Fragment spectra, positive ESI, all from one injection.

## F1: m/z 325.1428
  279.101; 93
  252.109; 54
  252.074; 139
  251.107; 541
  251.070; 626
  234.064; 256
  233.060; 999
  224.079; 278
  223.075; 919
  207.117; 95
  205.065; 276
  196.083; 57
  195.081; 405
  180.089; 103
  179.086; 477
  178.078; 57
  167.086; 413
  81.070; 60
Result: Ion C20H21O4+, likely [M+H]+ of C20H20O4; structure open. Retention time: 618 s.
Chance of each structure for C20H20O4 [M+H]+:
- diethyl (E)-2,3-diphenylbut-2-enedioate, CCOC(=O)C(=C(C(=O)OCC)c1ccccc1)c1ccccc1: 0.34
- something else: 0.66
Fragment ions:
- 81.070: C6H9+
- 167.086: C13H11+
- 179.086: C14H11+
- 195.081: C14H11O+
- 205.065: C15H9O+
- 207.117: C16H15+
- 223.075: C15H11O2+
- 251.070: C16H11O3+
- 251.107: C17H15O2+
- 279.101: C18H15O3+

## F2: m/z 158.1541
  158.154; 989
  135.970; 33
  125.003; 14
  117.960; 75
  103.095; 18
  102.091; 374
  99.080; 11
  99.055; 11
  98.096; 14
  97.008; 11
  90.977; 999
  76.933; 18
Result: Ion C9H20NO+, likely [M+H]+ of C9H19NO; structure open. Retention time: 618 s.

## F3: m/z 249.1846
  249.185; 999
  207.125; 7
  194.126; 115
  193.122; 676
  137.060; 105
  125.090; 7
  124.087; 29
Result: Likely 3',5'-Bis(tert-butyl)-4'-hydroxyacetophenone, CC(=O)c1cc(C(C)(C)C)c(O)c(C(C)(C)C)c1 (C16H24O2, [M+H]+). Retention time: 619 s.
Chance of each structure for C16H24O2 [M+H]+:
- 3',5'-Bis(tert-butyl)-4'-hydroxyacetophenone, CC(=O)c1cc(C(C)(C)C)c(O)c(C(C)(C)C)c1: 0.86
- 1-(3,5-dibutyl-4-hydroxyphenyl)ethanone, CCCCc1cc(C(C)=O)cc(CCCC)c1O: 0.04
- something else: 0.10
Fragment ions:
- 137.060: C8H9O2+
- 193.122: C12H17O2+ (piece *c1cc(C(C)=O)cc(C(C)(C)C)c1O)
- 249.185: C16H25O2+ (precursor)

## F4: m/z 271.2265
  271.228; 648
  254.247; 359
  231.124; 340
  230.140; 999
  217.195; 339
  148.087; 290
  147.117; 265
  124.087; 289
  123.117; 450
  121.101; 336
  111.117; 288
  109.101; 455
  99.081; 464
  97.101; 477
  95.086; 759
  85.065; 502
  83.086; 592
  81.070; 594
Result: Ion C16H31O3+, likely [M+H]+ of C16H30O3; structure open. Retention time: 619 s.
Fragment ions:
- 81.070: C6H9+
- 83.086: C6H11+
- 85.065: C5H9O+
- 95.086: C7H11+
- 97.101: C7H13+
- 99.081: C6H11O+
- 109.101: C8H13+
- 111.117: C8H15+
- 121.101: C9H13+
- 123.117: C9H15+
- 147.117: C11H15+
- 217.195: C16H25+
- 271.228: C16H31O3+ (precursor)

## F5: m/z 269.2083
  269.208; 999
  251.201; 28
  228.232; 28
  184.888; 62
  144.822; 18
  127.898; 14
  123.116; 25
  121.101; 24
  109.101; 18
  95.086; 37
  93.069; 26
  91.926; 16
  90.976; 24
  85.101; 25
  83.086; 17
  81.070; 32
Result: Tentative composition C14H30NaO3+. Another ion of the same compound would help confirm this. Retention time: 620 s.
Fragment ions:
- 81.070: C6H9+
- 83.086: C6H11+
- 85.101: C6H13+
- 93.069: C7H9+
- 95.086: C7H11+
- 109.101: C8H13+
- 121.101: C9H13+
- 123.116: C9H15+
- 269.208: C14H30NaO3+ (precursor)

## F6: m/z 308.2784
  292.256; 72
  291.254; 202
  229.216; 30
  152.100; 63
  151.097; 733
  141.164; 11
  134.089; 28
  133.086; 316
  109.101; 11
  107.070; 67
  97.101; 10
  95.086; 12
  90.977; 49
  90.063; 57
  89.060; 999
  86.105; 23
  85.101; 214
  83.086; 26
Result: [M+NH4]+ of C16H34O4; a weak lead is 2-[2-(2-decoxyethoxy)ethoxy]ethanol, CCCCCCCCCCOCCOCCOCCO or something close to it. Retention time: 621 s.
Chance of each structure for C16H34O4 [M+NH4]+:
- 2-[2-(2-decoxyethoxy)ethoxy]ethanol, CCCCCCCCCCOCCOCCOCCO: 0.56
- 2-[2-[2-(8-methylnonoxy)ethoxy]ethoxy]ethanol, CC(C)CCCCCCCOCCOCCOCCO: 0.11
- something else: 0.33
Fragment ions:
- 85.101: C6H13+
- 107.070: C4H11O3+
- 151.097: C6H15O4+
- 291.254: C16H35O4+

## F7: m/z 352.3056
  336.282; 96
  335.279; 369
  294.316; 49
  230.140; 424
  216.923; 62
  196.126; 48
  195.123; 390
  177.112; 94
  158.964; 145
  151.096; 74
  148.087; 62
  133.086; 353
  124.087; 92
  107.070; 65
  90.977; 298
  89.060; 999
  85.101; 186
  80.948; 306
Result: Ion C18H42NO5+, likely [M+NH4]+ of C18H38O5; structure open. Likely class: Organooxygen compounds. Retention time: 622 s.
Chance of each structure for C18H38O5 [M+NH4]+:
- 2-[2-[2-(2-decoxyethoxy)ethoxy]ethoxy]ethanol, CCCCCCCCCCOCCOCCOCCOCCO: 0.12
- 2-[2-[2-[2-(8-methylnonoxy)ethoxy]ethoxy]ethoxy]ethanol, CC(C)CCCCCCCOCCOCCOCCOCCO: 0.08
- 2-[2-[2-[2-(5-methylnonoxy)ethoxy]ethoxy]ethoxy]ethanol, CCCCC(C)CCCCOCCOCCOCCOCCO: 0.06
- something else: 0.74
Fragment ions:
- 85.101: C6H13+
- 107.070: C4H11O3+
- 151.096: C6H15O4+
- 195.123: C8H19O5+
- 335.279: C18H39O5+

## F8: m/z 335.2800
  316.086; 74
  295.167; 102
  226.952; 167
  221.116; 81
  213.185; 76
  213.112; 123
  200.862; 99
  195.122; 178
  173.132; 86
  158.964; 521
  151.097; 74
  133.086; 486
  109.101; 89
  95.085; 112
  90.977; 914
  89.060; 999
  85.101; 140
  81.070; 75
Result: Ion C18H39O5+, likely [M+H]+ of C18H38O5; structure open. A better scan would help confirm this. Retention time: 622 s.
Chance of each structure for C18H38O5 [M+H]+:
- 2-[2-[2-(2-decoxyethoxy)ethoxy]ethoxy]ethanol, CCCCCCCCCCOCCOCCOCCOCCO: 0.30
- 2-[2-[2-[2-(3-methylnonoxy)ethoxy]ethoxy]ethoxy]ethanol, CCCCCCC(C)CCOCCOCCOCCOCCO: 0.07
- 2-[2-[2-[2-(8-methylnonoxy)ethoxy]ethoxy]ethoxy]ethanol, CC(C)CCCCCCCOCCOCCOCCOCCO: 0.05
- 2-[2-[2-[2-(7-methylnonoxy)ethoxy]ethoxy]ethoxy]ethanol, CCC(C)CCCCCCOCCOCCOCCOCCO: 0.03
- something else: 0.55
Fragment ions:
- 81.070: C6H9+
- 85.101: C6H13+
- 95.085: C7H11+
- 109.101: C8H13+
- 151.097: C6H15O4+
- 173.132: C13H17+
- 195.122: C8H19O5+

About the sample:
Source given for the study: environmental samples
Mass spectrometer: Q Exactive
Preparation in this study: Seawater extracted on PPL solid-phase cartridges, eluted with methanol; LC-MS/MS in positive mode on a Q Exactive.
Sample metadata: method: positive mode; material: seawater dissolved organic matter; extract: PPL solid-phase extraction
Title: Marine DOM Hawaii K-Bay Survey
Keywords: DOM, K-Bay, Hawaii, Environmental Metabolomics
